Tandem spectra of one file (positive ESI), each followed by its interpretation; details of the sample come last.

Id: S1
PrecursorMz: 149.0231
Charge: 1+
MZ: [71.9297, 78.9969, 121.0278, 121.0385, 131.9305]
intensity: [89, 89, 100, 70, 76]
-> Ion formula probably C8H5O3+. Some main peaks are unassigned, so the spectrum may be mixed. Observed at 9.4 min.

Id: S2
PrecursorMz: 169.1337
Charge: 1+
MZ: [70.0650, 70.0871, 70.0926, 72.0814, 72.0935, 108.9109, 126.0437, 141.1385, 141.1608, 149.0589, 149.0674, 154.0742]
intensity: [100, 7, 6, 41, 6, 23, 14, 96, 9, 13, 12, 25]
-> C9H17N2O+; most likely C9H16N2O as [M+H]+. No structure assigned. Estimated probability 0.87. Observed at 3.4 min.
Fragment ions: 70.0650: C4H8N+ loss of C5H9NO | 72.0814: C4H10N+ loss of C5H7NO | 141.1385: C8H17N2+ loss of CO

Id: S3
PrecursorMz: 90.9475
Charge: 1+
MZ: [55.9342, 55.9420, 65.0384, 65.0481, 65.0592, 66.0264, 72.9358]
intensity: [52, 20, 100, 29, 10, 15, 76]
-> Mass differences fit H2O to 72.9358. Observed at 18.9 min.

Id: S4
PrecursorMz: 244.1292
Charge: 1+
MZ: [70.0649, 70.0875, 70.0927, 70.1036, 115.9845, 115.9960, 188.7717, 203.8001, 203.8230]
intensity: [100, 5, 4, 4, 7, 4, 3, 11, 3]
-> Formula candidates: C10H18N3O4+ (42% of fragment height). Observed at 4.6 min.

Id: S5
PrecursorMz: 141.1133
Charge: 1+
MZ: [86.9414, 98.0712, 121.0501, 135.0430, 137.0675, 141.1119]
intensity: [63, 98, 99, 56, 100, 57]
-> C6H13N4+; most likely C6H12N4 as [M+H]+. No structure assigned. Some main peaks are unassigned, so the spectrum may be mixed. Observed at 9.6 min.

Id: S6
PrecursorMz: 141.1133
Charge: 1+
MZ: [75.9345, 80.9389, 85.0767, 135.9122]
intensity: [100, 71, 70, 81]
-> C6H13N4+; most likely C6H12N4 as [M+H]+. No structure assigned. Some main peaks are unassigned, so the spectrum may be mixed. Observed at 8.6 min.

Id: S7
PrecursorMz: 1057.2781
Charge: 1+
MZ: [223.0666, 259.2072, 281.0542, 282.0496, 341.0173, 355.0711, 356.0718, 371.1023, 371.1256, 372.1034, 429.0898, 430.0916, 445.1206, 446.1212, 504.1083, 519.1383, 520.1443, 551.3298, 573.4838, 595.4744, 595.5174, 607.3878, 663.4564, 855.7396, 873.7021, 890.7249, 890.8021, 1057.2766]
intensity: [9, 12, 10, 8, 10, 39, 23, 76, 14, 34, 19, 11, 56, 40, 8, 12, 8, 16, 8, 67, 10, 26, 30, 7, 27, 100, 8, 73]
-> No annotation. Observed at 17.4 min.

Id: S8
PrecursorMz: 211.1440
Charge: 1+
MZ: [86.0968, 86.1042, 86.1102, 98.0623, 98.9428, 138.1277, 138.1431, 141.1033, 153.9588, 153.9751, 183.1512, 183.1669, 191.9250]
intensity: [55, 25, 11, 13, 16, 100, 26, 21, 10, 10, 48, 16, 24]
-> Tentatively Cyclo(proline-leucine), CC(C)CC1NC(=O)C2CCCN2C1=O or a related isomer (C11H18N2O2, [M+H]+). Observed at 2.4 min.

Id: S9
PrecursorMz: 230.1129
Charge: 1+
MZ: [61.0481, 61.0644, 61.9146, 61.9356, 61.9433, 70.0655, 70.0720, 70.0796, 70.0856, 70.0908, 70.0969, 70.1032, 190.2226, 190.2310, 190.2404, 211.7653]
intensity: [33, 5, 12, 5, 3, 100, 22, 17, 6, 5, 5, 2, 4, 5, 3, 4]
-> Unknown. Observed at 3.6 min.

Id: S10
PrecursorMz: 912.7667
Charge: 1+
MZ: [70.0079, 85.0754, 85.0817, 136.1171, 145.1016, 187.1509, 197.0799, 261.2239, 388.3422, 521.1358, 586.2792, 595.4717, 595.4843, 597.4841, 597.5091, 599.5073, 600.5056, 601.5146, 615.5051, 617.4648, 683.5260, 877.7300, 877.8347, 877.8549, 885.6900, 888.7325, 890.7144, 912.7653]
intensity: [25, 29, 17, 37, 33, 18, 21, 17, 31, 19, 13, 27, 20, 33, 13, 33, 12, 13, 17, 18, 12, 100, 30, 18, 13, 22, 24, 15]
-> Mass differences fit H2O + NH3 to 877.7300. Observed at 16.1 min.

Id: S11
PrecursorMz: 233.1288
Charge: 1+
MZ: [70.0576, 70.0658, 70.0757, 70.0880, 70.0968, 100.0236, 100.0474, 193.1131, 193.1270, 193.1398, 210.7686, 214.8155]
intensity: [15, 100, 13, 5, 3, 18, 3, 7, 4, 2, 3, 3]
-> Ion formula probably C13H17N2O2+. Estimated probability 0.68. Observed at 3.0 min.
Fragment ions: 70.0658: C4H8N+ loss of C9H9NO2

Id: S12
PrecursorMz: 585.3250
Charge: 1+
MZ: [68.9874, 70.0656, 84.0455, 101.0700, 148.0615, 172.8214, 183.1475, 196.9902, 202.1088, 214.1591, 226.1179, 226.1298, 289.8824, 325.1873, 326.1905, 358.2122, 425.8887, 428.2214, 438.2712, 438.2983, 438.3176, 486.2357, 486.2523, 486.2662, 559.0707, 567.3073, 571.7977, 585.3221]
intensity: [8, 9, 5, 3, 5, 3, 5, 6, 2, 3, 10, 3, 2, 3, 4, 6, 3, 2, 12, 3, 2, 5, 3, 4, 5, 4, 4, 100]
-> Unknown. Observed at 4.1 min.

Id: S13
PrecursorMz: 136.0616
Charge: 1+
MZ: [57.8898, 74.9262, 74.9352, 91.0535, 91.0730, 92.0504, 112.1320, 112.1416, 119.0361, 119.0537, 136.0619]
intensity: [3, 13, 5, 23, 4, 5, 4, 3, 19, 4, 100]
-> Mass differences fit NH3 to 119.0361. Observed at 2.7 min.

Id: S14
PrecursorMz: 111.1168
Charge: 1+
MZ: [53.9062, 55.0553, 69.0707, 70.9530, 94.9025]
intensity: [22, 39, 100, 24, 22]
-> The ion is C8H15+. Observed at 14.4 min.

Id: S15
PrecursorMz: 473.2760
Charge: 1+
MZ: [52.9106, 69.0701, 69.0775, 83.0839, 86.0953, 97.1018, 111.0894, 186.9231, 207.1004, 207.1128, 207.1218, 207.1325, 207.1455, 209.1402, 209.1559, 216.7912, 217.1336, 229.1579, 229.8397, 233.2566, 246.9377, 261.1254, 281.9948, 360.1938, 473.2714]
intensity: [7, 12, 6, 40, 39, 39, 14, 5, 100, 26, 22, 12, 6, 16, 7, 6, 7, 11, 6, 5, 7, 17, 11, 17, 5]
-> Ion formula probably C25H37N4O5+. This spectrum alone may not be enough to confirm it. Estimated probability 0.52. Observed at 5.7 min.
Fragment ions: 69.0701: C5H9+ | 97.1018: C7H13+ | 207.1004: C12H15O3+ | 207.1128: C11H15N2O2+ | 207.1218: C9H19O5+ | 207.1325: C8H19N2O4+ | 207.1455: C7H19N4O3+ | 209.1402: C10H17N4O+ | 217.1336: C13H17N2O+ | 229.1579: C16H21O+ | 473.2714: precursor

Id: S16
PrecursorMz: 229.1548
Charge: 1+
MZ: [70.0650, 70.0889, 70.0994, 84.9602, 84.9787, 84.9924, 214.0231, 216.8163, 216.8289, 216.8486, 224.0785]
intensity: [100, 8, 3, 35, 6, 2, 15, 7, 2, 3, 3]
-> Ion formula probably C11H21N2O3+. Estimated probability 0.65. Observed at 3.7 min.
Candidates for C11H20N2O3 [M+H]+, with the chance of each: Pro-ile, CCC(C)C(NC(=O)C1CCCN1)C(=O)O: 0.10 | none of these: 0.90
Fragment ions: 70.0650: C4H8N+ loss of C7H13NO3

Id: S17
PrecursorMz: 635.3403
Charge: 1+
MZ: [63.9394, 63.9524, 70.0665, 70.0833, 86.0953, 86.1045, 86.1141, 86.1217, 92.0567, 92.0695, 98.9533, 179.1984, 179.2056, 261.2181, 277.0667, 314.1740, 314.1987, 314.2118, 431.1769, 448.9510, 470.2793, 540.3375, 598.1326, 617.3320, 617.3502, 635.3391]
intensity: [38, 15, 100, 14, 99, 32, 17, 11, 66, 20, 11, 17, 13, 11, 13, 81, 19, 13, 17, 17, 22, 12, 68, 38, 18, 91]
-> Mass differences fit H2O to 617.3320. Observed at 4.7 min.

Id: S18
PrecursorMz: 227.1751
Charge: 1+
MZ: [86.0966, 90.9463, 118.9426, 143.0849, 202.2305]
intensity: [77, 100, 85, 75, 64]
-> Ion formula probably C12H23N2O2+. Some main peaks are unassigned, so the spectrum may be mixed. Observed at 6.3 min.

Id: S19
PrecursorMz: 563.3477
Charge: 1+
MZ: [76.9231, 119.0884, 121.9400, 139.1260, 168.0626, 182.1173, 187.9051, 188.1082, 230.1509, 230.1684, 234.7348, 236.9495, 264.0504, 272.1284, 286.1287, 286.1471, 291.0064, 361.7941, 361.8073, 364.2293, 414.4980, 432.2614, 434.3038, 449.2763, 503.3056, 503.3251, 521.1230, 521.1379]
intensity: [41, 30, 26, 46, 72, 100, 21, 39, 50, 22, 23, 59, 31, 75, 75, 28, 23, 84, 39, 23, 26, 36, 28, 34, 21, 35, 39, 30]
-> Mass differences fit C2H4O2 to 503.3251, C5H7NO3 to 434.3038. Observed at 10.0 min.

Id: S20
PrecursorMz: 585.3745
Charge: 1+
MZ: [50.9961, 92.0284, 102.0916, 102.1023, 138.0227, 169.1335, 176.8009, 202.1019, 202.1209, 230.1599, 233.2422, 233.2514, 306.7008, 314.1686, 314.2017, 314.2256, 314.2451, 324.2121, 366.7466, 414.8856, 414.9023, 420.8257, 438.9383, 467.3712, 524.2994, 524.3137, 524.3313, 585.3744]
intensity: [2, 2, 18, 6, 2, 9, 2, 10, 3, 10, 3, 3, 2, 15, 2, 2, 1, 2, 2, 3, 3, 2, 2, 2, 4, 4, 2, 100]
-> Unknown. Observed at 3.8 min.

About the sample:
Species: Bacillus subtilis
MS platform: 6545 Q-TOF LC/MS
Preparation in this study: Culture extracts analysed by LC-MS/MS on an Agilent 6545 Q-TOF.
Sample metadata: strain: NCIB 3610
Dataset: Bacillus subtilis 3610 TTC induction preliminary results v1
